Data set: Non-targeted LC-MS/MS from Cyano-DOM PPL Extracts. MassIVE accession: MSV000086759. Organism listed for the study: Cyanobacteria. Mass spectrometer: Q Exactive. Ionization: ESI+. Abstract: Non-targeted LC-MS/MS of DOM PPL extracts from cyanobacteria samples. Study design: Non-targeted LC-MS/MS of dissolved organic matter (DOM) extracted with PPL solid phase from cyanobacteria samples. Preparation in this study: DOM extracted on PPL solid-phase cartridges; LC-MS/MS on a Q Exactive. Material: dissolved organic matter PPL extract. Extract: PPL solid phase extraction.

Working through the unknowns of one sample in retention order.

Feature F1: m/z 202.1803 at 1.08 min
62.0602 113 C2H8NO+
85.0649 19 C5H9O+
102.0917 307 C5H12NO+
123.1170 18 C9H15+
202.1800 999 precursor
ID: Likely 4-Hydroxy-1-(2-hydroxyethyl)-2,2,6,6-tetramethylpiperidine, CC1(C)CC(O)CC(C)(C)N1CCO (C11H23NO2, [M+H]+). Likely class: Piperidines. (p = 0.78).
Structure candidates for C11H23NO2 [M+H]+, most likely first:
  4-Hydroxy-1-(2-hydroxyethyl)-2,2,6,6-tetramethylpiperidine, CC1(C)CC(O)CC(C)(C)N1CCO, p=0.78
  1-(2-hydroxyethyl)-2,2,5,6-tetramethylpiperidin-4-ol, CC1C(O)CC(C)(C)N(CCO)C1C, p=0.04
  1-(2-hydroxyethyl)-2,2,5,5-tetramethylpiperidin-4-ol, CC1(C)CN(CCO)C(C)(C)CC1O, p=0.04
  something else, p=0.14

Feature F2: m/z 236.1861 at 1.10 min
58.0652 15 C3H8N+
59.0494 68 C3H7O+
98.0968 65 C6H12N+
102.0918 24 C5H12NO+
116.1072 59 C6H14NO+
133.0643 16
134.1170 20 C6H16NO2+
142.1233 24 C8H16NO+
156.1384 49 C9H18NO+
160.1333 111 C8H18NO2+
174.1490 83 C9H20NO2+
177.0540 21
178.0891 36
178.1438 80 C8H20NO3+
192.1380 18
200.1445 25
218.1754 83 C11H24NO3+
236.1861 999 precursor
ID: Tentatively 2-hydroxyethyl-tris(2-hydroxypropyl)azanium, CC(O)C[N+](CCO)(CC(C)O)CC(C)O (C11H26NO4, [M]+). (p = 0.56).
Structure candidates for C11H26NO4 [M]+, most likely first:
  2-hydroxyethyl-tris(2-hydroxypropyl)azanium, CC(O)C[N+](CCO)(CC(C)O)CC(C)O, p=0.56
  something else, p=0.44

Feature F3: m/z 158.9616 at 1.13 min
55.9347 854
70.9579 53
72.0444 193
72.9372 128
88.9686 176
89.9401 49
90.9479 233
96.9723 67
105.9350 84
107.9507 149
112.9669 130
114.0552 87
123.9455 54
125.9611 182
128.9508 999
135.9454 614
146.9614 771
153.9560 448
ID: Reads as inorganic or metal-containing ion. (p = 0.80)
